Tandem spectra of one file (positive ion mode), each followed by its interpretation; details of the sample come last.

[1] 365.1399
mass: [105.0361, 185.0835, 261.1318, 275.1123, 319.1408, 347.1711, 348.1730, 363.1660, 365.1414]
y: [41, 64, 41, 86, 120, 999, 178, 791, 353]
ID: Composition C20H22NaO5+; not identified further. This ion alone may not settle the call. Much of the strong signal is not assigned to this ion. Retention 2.5 min.

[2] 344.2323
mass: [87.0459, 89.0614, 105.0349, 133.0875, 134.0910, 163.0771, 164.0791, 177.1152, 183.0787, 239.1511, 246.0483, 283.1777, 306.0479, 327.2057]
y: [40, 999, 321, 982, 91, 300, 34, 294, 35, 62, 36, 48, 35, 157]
ann: ["C4H7O2+", "C4H9O2+", "C7H5O+", "C6H13O3+", null, "C10H11O2+", null, null, null, "C10H23O6+", null, "C12H27O7+", null, "C14H31O8+"]
ID: Composition C14H34NO8+; not identified further. This scan alone may not settle the call. Estimated probability 0.93. Retention 2.6 min.

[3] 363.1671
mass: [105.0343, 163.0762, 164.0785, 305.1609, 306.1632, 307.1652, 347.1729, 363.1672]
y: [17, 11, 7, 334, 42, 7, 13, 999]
ann: ["C7H5O+", null, null, "C14H25O7+", null, null, null, "precursor"]
ID: Best ion formula, uncertain: C16H27O9+. May be an in-source fragment. Estimated probability 0.54. Retention 2.7 min.

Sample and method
Organism: Homo sapiens
Acquired on: maXis
Preparation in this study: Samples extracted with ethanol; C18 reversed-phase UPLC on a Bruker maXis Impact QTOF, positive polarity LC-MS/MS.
Run details: clinical group: healthy late preterm infant; material: feces; method: C18 RP-UPLC maXis Impact positive mode
